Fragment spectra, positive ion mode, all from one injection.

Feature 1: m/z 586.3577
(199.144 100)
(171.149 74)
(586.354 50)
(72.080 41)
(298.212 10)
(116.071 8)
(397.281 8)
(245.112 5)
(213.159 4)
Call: Small ions: 171.149 C9H19N2O+, 116.071 C5H10NO2+, 72.080 C4H10N+. No formula scored well. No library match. tR 4.2 min.

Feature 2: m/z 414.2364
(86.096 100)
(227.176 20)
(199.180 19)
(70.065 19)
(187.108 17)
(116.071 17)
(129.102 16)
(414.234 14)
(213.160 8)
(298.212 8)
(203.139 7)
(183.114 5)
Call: Likely formula C18H31N5O6 ([M+H]+, ion C18H32N5O6+). tR 4.9 min.
Possible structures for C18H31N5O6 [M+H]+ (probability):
- CC(C)CC(N)C(=O)NC(CC(N)=O)C(=O)NC(C)C(=O)N1CCCC1C(=O)O (in silico) (0.08)
- CCC(C)C(N)C(=O)NC(CC(N)=O)C(=O)NC(C)C(=O)N1CCCC1C(=O)O (in silico) (0.04)
- something else (0.88)
Fragment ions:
- m/z 414.234 precursor
- m/z 298.212 C15H28N3O3+
- m/z 227.176 C12H23N2O2+
- m/z 213.160 C11H21N2O2+
- m/z 203.139 C9H19N2O3+
- m/z 199.180 C11H23N2O+
- m/z 187.108 C8H15N2O3+
- m/z 129.102 C6H13N2O+
- m/z 116.071 C5H10NO2+
- m/z 86.096 C5H12N+
- m/z 70.065 C4H8N+

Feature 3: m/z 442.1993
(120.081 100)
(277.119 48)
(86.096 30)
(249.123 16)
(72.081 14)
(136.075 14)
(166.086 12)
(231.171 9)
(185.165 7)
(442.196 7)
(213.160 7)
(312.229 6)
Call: Tentatively Glu-Phe-Phe, NC(CCC(=O)O)C(=O)NC(Cc1ccccc1)C(=O)NC(Cc1ccccc1)C(=O)O or a related isomer (C23H27N3O6, [M+H]+). tR 6.6 min.
Possible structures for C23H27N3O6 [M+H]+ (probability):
- Glu-Phe-Phe, NC(CCC(=O)O)C(=O)NC(Cc1ccccc1)C(=O)NC(Cc1ccccc1)C(=O)O (0.09)
- Phe-Glu-Phe, NC(Cc1ccccc1)C(=O)NC(CCC(=O)O)C(=O)NC(Cc1ccccc1)C(=O)O (0.05)
- something else (0.86)
Fragment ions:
- m/z 442.196 precursor
- m/z 277.119 C14H17N2O4+
- m/z 249.123 C13H17N2O3+
- m/z 213.160 C11H21N2O2+
- m/z 185.165 C10H21N2O+
- m/z 166.086 C9H12NO2+
- m/z 136.075 C8H10NO+
- m/z 120.081 C8H10N+
- m/z 86.096 C5H12N+
- m/z 72.081 C4H10N+

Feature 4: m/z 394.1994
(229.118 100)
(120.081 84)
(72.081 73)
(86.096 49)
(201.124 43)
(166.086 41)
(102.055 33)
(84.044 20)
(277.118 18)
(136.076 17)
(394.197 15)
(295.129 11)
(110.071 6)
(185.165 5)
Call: Tentatively Val-Glu-Phe, CC(C)C(N)C(=O)NC(CCC(=O)O)C(=O)NC(Cc1ccccc1)C(=O)O or a related isomer (C19H27N3O6, [M+H]+). tR 5.0 min.
Possible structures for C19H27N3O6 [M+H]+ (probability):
- Val-Glu-Phe, CC(C)C(N)C(=O)NC(CCC(=O)O)C(=O)NC(Cc1ccccc1)C(=O)O (0.70)
- something else (0.30)
Fragment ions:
- m/z 394.197 precursor
- m/z 295.129 C14H19N2O5+ loss of C5H9NO
- m/z 277.118 C14H17N2O4+
- m/z 229.118 C10H17N2O4+
- m/z 201.124 C9H17N2O3+
- m/z 185.165 C10H21N2O+
- m/z 166.086 C9H12NO2+
- m/z 136.076 C8H10NO+
- m/z 120.081 C8H10N+
- m/z 110.071 C5H8N3+
- m/z 102.055 C4H8NO2+
- m/z 86.096 C5H12N+
- m/z 84.044 C4H6NO+
- m/z 72.081 C4H10N+

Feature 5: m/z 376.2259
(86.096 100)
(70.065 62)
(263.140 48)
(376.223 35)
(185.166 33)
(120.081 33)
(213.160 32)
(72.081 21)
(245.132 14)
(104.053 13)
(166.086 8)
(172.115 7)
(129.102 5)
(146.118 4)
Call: Best ion formula, uncertain: C20H30N3O4+. tR 6.0 min.
Fragment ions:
- m/z 376.223 precursor
- m/z 263.140 C14H19N2O3+
- m/z 245.132 C19H17+
- m/z 213.160 C11H21N2O2+
- m/z 185.166 C10H21N2O+
- m/z 166.086 C9H12NO2+
- m/z 146.118 C7H16NO2+
- m/z 129.102 C6H13N2O+
- m/z 120.081 C8H10N+
- m/z 86.096 C5H12N+
- m/z 72.081 C4H10N+
- m/z 70.065 C4H8N+

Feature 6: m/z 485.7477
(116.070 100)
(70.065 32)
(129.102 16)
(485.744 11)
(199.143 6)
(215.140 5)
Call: Small ions: 129.102 C6H13N2O+, 116.070 C5H10NO2+, 70.065 C4H8N+. Commonly read as 70.065 (proline immonium), though other structures fit. No formula scored well. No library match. tR 4.5 min.

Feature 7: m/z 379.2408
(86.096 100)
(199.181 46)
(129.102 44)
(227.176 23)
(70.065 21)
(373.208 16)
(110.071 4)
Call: Small ions: 129.102 C6H13N2O+, 86.096 C5H12N+, 70.065 C4H8N+. Commonly read as 86.096 (leucine or isoleucine immonium), 70.065 (proline immonium), though other structures fit. Formula candidates: C24H31N2O2+ (score 0.17, explains 84%). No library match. tR 5.4 min.

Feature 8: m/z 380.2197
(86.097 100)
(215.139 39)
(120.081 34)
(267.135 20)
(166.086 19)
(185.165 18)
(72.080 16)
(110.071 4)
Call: Tentatively Ile-Thr-Phe, CCC(C)C(N)C(=O)NC(C(=O)NC(Cc1ccccc1)C(=O)O)C(C)O or a related isomer (C19H29N3O5, [M+H]+). tR 5.8 min.
Possible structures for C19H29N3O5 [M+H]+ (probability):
- Ile-Thr-Phe, CCC(C)C(N)C(=O)NC(C(=O)NC(Cc1ccccc1)C(=O)O)C(C)O (0.53)
- Leu-Thr-Phe, CC(C)CC(N)C(=O)NC(C(=O)NC(Cc1ccccc1)C(=O)O)C(C)O (0.08)
- something else (0.39)
Fragment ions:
- m/z 267.135 C13H19N2O4+
- m/z 215.139 C10H19N2O3+
- m/z 185.165 C10H21N2O+
- m/z 166.086 C9H12NO2+
- m/z 120.081 C8H10N+
- m/z 110.071 C5H8N3+
- m/z 86.097 C5H12N+
- m/z 72.080 C4H10N+

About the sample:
Species: Vibrio
Acquired on: impact II
Strain: Cn26-H1
Medium: agar
Extract: Wet
Title: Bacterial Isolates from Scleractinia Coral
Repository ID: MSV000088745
